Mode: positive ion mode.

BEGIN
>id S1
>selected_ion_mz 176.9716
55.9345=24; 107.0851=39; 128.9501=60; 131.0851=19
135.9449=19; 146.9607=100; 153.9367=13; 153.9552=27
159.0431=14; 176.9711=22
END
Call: Likely inorganic or metal-containing ion. Retention 3.4 min.

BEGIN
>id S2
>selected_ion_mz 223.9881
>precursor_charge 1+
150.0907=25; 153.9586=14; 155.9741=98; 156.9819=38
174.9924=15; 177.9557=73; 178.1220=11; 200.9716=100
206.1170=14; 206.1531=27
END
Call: Likely inorganic or metal-containing ion. Retention 3.9 min.

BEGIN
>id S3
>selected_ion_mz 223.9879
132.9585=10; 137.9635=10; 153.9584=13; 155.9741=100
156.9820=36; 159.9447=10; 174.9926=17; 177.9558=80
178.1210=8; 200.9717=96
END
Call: Likely inorganic or metal-containing ion. Retention 4.2 min.

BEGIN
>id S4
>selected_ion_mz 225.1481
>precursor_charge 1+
95.0851=32 <C7H11+>; 109.0644=23 <C7H9O+>; 119.0851=32 <C9H11+>; 121.1008=28 <C9H13+>
123.0799=31 <C8H11O+>; 161.1318=84 <C12H17+ (CH2O2 + H2O lost)>; 179.1418=27 <C12H19O+ (CH2O2 lost)>; 189.1266=100 <C13H17O+ (2 H2O lost)>
194.1169=68; 207.1364=77
END
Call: Ion C13H21O3+, likely [M+H]+ of C13H20O3; structure open. Retention 4.3 min.

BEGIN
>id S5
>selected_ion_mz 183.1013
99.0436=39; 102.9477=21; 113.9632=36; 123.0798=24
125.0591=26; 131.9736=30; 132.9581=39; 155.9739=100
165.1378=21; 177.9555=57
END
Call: Composition C10H15O3+; not identified further. Much of the strong signal is not assigned to this ion. Retention 3.8 min.

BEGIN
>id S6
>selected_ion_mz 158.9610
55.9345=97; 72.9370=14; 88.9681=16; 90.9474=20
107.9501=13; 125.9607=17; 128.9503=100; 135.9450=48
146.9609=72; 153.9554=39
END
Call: Likely inorganic or metal-containing ion. Retention 3.6 min.

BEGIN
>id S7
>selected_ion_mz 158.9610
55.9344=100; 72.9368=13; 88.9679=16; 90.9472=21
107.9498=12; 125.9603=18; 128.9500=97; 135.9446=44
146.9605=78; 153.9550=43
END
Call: Likely inorganic or metal-containing ion. Retention 4.3 min.

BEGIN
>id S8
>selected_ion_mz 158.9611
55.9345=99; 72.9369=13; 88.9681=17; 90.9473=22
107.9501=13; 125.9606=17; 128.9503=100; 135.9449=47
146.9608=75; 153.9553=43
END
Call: Likely inorganic or metal-containing ion. Retention 3.9 min.

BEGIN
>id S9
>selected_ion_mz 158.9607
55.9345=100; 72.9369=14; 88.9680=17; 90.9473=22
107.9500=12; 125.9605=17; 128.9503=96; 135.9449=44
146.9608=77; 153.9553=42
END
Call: Likely inorganic or metal-containing ion. Retention 4.2 min.

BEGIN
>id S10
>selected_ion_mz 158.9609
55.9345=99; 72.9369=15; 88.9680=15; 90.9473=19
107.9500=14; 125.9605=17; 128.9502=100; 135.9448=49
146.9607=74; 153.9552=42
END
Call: Likely inorganic or metal-containing ion. Retention 3.4 min.

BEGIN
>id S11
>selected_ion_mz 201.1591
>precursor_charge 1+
72.0440=100 <C3H6NO+>; 87.0435=2; 98.0958=21 <C6H12N+>; 100.0750=5 <C5H10NO+>
104.0700=2; 115.1222=4; 129.0901=3; 155.9738=2
169.1324=26 <C9H17N2O+ (CH4O lost)>; 201.1585=82 <C10H21N2O2+ precursor>
END
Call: Ion C10H21N2O2+, likely [M+H]+ of C10H20N2O2; structure open. Retention 4.0 min.

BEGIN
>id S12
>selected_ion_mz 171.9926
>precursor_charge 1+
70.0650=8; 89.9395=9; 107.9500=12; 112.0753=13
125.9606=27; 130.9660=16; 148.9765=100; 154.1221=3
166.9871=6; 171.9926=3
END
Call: Likely inorganic or metal-containing ion. Retention 3.6 min.

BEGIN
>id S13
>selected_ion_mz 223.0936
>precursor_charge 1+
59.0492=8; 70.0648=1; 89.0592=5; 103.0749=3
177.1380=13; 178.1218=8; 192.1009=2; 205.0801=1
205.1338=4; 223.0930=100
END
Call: Best ion formula, uncertain: C10H16NaO4+. This scan alone may not settle the call. Retention 3.5 min.

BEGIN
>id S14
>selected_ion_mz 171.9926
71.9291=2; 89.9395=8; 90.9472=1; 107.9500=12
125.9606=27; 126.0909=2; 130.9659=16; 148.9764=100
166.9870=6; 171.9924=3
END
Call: Likely inorganic or metal-containing ion. Retention 3.4 min.

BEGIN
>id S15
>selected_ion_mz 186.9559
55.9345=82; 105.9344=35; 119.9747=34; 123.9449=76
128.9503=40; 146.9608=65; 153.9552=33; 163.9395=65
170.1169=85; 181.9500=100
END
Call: Likely inorganic or metal-containing ion. Retention 3.4 min.

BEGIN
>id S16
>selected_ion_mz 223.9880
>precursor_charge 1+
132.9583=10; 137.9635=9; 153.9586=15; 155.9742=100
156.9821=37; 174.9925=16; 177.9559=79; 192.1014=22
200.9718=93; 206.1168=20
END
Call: Likely inorganic or metal-containing ion. Retention 3.5 min.

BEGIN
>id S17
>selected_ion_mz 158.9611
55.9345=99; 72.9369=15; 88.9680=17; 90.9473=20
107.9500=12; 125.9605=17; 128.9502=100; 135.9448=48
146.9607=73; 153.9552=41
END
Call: Likely inorganic or metal-containing ion. Retention 3.5 min.

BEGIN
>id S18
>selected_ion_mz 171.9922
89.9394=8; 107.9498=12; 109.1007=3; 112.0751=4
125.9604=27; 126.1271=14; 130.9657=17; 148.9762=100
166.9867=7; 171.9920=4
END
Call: Likely inorganic or metal-containing ion. Retention 4.1 min.

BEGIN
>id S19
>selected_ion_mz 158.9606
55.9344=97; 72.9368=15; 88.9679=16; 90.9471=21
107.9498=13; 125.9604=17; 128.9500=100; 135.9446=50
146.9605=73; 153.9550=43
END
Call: Likely inorganic or metal-containing ion. Retention 4.1 min.

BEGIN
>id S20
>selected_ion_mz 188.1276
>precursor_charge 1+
55.0544=7 <C4H7+>; 69.0697=2; 71.0853=14 <C5H11+>; 74.0234=100 <C2H4NO2+>
97.1008=14 <C7H13+ (C2H5NO3 lost)>; 99.0800=37 <C6H11O+ (C3H7NO2 lost)>; 115.1113=41 <C7H15O+ (C2H3NO2 lost)>; 142.1221=25 <C8H16NO+ (CH2O2 lost)>
171.1015=1; 188.1272=4 <C9H18NO3+ precursor>
END
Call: Tentatively 2-amino-4-oxononanoic acid, CCCCCC(=O)CC(N)C(=O)O (C9H17NO3, [M+H]+). Retention 3.7 min.
Chance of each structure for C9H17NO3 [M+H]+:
2-amino-4-oxononanoic acid, CCCCCC(=O)CC(N)C(=O)O: 0.70
none of these: 0.30

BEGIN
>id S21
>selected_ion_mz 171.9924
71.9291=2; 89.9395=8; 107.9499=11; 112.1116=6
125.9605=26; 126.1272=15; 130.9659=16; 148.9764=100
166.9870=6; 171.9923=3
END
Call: Likely inorganic or metal-containing ion. Retention 3.7 min.

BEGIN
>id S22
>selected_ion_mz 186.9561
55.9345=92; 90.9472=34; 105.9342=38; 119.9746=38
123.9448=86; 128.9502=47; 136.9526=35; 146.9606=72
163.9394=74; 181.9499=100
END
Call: Likely inorganic or metal-containing ion. Retention 3.9 min.

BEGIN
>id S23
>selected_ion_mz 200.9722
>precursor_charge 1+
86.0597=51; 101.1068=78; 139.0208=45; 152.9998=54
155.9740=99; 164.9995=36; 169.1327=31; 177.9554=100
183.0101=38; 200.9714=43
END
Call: Unknown. Retention 3.4 min.

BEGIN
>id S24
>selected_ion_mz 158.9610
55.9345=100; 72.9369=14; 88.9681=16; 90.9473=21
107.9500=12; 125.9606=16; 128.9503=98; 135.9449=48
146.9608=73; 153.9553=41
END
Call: Likely inorganic or metal-containing ion. Retention 3.8 min.

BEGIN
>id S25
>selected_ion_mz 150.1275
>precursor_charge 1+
67.9348=2; 91.0538=30 <C7H7+ (C3H9N lost)>; 105.9626=8; 107.0725=2
113.9632=3; 119.0851=13 <C9H11+ (CH5N lost)>; 122.9689=1; 131.9739=2
140.9507=3; 150.1271=100 <C10H16N+ precursor>
END
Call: Composition C10H16N+; not identified further. Likely class: Benzene and substituted derivatives. This scan alone may not settle the call. Retention 3.9 min.

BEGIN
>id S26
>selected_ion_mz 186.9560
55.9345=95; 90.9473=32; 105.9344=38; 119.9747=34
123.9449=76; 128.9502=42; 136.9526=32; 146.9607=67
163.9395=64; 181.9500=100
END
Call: Likely inorganic or metal-containing ion. Retention 3.5 min.

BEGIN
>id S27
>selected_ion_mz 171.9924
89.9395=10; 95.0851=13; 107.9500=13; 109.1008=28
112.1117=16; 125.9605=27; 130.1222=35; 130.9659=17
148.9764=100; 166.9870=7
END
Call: Likely inorganic or metal-containing ion. Retention 4.3 min.

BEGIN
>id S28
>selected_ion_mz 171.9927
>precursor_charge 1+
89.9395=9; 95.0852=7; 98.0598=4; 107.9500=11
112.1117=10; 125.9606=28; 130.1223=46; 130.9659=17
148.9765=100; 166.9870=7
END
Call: Likely inorganic or metal-containing ion. Retention 3.9 min.

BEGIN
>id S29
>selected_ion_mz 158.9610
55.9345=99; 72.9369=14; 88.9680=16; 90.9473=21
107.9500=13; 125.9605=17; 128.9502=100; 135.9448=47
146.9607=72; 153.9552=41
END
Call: Likely inorganic or metal-containing ion. Retention 3.7 min.

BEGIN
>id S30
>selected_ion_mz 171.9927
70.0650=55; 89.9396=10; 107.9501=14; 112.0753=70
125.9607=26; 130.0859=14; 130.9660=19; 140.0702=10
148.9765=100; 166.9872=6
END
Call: Probably not a sample metabolite as such: iron adduct ion, FeC4H8N2O2+. Retention 3.5 min.

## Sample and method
Source given for the study: environmental samples
Material: algae extract
Method: laboratory 16
Extract: PPL solid-phase extraction
Title: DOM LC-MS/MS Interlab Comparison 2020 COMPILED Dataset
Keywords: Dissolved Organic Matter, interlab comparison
